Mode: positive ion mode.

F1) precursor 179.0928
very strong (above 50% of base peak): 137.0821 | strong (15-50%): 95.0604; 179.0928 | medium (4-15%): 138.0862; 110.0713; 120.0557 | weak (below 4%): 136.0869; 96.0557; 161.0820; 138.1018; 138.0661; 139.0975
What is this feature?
Neutral losses: C2H2O to 137.0821. Peaks explained: 137.0821 C6H9N4+, 120.0557 C6H6N3+, 110.0713 C5H8N3+, 95.0604 C5H7N2+. Likely formula C8H10N4O ([M+H]+, ion C8H11N4O+). Estimated probability 0.83. RT 504 s.

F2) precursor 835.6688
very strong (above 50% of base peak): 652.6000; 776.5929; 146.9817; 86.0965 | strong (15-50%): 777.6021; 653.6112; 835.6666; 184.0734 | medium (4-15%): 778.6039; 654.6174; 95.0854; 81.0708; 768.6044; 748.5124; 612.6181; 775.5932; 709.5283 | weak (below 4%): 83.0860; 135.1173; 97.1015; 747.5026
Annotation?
Neutral losses: C3H9N to 776.5929. Likely the lipid SM 42:2;O2 (C47H93N2O6P, [M+Na]+). Estimated probability 0.87. RT 506 s.

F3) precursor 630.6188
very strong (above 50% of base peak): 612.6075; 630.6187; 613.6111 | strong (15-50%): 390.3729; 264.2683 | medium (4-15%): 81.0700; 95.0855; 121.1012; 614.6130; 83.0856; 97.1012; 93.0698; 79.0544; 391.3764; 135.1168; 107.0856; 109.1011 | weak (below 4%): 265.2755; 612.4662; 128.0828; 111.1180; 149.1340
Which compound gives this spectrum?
Neutral losses: H2O to 612.6075. Ion formula probably C42H80NO2+. A better scan would help confirm this. Estimated probability 0.72. RT 507 s.

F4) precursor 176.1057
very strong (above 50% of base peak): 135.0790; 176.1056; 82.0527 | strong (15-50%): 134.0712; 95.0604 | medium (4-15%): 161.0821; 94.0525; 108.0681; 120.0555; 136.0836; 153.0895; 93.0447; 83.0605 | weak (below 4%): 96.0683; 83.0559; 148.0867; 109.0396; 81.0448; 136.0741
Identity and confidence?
No confident formula. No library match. RT 507 s.

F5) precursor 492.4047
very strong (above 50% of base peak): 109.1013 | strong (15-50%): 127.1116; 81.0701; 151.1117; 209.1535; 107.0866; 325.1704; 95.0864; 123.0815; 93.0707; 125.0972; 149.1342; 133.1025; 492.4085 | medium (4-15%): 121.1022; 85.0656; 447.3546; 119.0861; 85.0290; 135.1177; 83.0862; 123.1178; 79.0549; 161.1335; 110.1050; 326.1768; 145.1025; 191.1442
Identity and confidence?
Peaks explained: 127.1116 C8H15O+, 109.1013 C8H13+, 81.0701 C6H9+. Likely formula C30H50O4 ([M+NH4]+, ion C30H54NO4+). Estimated probability 0.83. RT 508 s.

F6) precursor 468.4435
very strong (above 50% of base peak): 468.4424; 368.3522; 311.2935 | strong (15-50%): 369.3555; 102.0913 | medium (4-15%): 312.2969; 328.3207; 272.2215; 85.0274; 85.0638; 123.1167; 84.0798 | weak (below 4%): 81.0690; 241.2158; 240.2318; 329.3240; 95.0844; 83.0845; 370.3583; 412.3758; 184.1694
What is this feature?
Assigned ions: 368.3522 C23H46NO2+, 328.3207 C20H42NO2+, 311.2935 C20H39O2+, 272.2215 C15H30NO3+, 102.0913 C5H12NO+, 85.0638 C5H9O+. Tentatively CCCCCCCCCCCCCCCCCC(=O)OCCN1C(C)(C)CC(O)CC1(C)C or a related isomer (C29H57NO3, [M+H]+). Likely class: Fatty Acyls. Estimated probability 0.61. RT 508 s.
Ranked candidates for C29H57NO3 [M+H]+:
CCCCCCCCCCCCCCCCCC(=O)OCCN1C(C)(C)CC(O)CC1(C)C 0.61
none of these 0.39

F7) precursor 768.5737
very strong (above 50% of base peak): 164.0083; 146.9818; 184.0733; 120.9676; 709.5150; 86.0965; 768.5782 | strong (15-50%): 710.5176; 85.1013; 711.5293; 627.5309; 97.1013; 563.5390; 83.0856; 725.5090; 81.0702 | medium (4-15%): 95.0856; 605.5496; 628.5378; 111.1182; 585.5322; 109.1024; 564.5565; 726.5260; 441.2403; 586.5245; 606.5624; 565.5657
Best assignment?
Small ions: 97.1013 C7H13+, 86.0965 C5H12N+, 85.1013 C6H13+. No confident formula. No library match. RT 510 s.

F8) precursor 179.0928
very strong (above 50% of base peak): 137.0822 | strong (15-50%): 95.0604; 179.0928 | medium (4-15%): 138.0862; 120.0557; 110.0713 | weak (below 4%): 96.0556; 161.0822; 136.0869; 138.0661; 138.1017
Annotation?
Neutral losses: C2H2O to 137.0822. Likely formula C8H10N4O ([M+H]+, ion C8H11N4O+). Estimated probability 0.82. RT 511 s.

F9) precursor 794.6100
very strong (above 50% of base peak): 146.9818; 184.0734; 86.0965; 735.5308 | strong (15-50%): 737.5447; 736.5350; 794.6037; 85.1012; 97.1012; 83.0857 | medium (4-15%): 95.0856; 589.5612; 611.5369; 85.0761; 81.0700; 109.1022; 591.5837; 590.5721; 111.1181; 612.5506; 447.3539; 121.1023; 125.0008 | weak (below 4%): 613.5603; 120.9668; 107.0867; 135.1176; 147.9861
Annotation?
Small ions: 97.1012 C7H13+, 86.0965 C5H12N+, 85.1012 C6H13+. No confident formula. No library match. RT 512 s.

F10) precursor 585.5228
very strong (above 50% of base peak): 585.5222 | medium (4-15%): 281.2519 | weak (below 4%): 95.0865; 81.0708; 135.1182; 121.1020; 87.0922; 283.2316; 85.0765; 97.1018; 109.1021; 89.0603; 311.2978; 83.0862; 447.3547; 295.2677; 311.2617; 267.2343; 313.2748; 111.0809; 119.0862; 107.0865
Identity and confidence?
Small ions: 121.1020 C9H13+, 95.0865 C7H11+, 81.0708 C6H9+. No confident formula. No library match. RT 513 s.

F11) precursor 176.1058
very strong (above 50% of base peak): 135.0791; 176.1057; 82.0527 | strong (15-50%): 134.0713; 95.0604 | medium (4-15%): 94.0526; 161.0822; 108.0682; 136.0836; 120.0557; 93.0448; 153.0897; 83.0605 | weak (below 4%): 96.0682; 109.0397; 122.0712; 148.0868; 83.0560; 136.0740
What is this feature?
No confident formula. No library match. RT 513 s.

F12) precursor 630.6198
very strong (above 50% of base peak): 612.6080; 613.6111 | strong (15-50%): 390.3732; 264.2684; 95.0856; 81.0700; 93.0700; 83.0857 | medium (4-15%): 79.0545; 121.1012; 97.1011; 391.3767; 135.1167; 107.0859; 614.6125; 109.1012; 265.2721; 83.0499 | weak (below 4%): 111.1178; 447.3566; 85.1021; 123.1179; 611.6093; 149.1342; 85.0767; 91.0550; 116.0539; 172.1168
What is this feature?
Neutral losses: H2O to 612.6080. Ion formula probably C42H80NO2+. A better scan would help confirm this. Estimated probability 0.79. RT 514 s.

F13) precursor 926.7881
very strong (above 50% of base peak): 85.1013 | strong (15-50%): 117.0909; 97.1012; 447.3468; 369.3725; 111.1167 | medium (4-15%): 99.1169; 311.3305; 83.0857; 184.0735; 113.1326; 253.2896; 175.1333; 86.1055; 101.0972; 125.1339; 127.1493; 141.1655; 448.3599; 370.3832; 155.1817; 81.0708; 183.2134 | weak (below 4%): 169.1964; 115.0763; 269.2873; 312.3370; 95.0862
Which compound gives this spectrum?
Ion formula probably C51H108NO12+. Estimated probability 0.62. RT 514 s.
Ranked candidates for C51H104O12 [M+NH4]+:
CCCCCCCCCCCCCCCCCCOCC(C)OCC(C)OCC(C)OCC(C)OCC(C)OCC(C)OCC(C)OCC(C)OCC(C)OCC(C)OCC(C)O (in silico) 0.16
none of these 0.84

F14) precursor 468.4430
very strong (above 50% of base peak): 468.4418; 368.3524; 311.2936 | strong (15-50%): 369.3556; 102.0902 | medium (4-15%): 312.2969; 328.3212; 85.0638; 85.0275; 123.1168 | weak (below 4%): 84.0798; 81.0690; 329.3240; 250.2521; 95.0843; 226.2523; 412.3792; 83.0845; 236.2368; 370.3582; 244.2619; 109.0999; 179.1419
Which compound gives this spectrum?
Tentatively CCCCCCCCCCCCCCCCCC(=O)OCCN1C(C)(C)CC(O)CC1(C)C or a related isomer (C29H57NO3, [M+H]+). Likely class: Fatty Acyls. Estimated probability 0.61. RT 514 s.
Ranked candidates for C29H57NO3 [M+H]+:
CCCCCCCCCCCCCCCCCC(=O)OCCN1C(C)(C)CC(O)CC1(C)C 0.61
none of these 0.39

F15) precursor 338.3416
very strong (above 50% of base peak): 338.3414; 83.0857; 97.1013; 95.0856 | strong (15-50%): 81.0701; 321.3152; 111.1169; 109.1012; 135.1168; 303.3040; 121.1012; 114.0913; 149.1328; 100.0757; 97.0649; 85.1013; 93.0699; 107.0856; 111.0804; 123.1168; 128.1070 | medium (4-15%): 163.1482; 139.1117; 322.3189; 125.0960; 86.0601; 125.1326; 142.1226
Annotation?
Neutral losses: NH3 to 321.3152, H2O + NH3 to 303.3040. Likely formula C22H43NO ([M+H]+, ion C22H44NO+). Likely class: Fatty Acyls. Estimated probability 0.97. RT 515 s.

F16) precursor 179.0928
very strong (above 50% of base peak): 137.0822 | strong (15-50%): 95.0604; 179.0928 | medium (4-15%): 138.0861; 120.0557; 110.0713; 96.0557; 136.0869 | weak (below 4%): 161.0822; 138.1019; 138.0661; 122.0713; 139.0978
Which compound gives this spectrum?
Neutral losses: C2H2O to 137.0822. Fragments: 137.0822 C6H9N4+, 120.0557 C6H6N3+, 95.0604 C5H7N2+. Likely formula C8H10N4O ([M+H]+, ion C8H11N4O+). Estimated probability 0.83. RT 517 s.

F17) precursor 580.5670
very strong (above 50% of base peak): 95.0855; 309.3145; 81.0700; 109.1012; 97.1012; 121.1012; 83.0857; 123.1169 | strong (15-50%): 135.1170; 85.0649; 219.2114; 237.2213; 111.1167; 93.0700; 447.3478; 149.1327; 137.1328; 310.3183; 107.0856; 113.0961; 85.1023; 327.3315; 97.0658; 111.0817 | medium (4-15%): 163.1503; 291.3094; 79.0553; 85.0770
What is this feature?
Ranked ion formulas (unconfirmed): C37H74NO3+ 0.70. The first would be C37H73NO3 as [M+H]+. Assuming C37H74NO3+: peaks explained: 309.3145 C21H41O+, 121.1012 C9H13+, 109.1012 C8H13+, 97.1012 C7H13+, 95.0855 C7H11+, 81.0700 C6H9+. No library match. RT 519 s.

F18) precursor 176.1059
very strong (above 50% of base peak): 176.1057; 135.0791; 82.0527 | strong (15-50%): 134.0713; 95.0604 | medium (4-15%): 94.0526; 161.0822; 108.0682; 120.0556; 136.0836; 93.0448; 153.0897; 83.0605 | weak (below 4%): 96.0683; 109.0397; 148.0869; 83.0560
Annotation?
No confident formula. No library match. RT 519 s.

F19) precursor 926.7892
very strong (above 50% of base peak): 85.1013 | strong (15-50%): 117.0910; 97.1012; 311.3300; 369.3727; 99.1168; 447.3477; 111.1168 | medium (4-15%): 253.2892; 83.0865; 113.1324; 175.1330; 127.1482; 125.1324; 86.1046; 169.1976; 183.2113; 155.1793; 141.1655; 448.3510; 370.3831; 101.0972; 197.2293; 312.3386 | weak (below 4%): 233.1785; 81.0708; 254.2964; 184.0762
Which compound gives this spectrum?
Peaks explained: 117.0910 C6H13O2+, 85.1013 C6H13+. Ion formula probably C51H108NO12+. Estimated probability 0.62. RT 520 s.
Ranked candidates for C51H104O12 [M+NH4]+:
CCCCCCCCCCCCCCCCCCOCC(C)OCC(C)OCC(C)OCC(C)OCC(C)OCC(C)OCC(C)OCC(C)OCC(C)OCC(C)OCC(C)O (in silico) 0.16
none of these 0.84

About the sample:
Organisms in the study include: Homo sapiens, Propionibacterium acnes
Instrument: Q Exactive
Preparation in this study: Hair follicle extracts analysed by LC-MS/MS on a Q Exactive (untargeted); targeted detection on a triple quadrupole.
Dataset: hair follicles propimycin detection
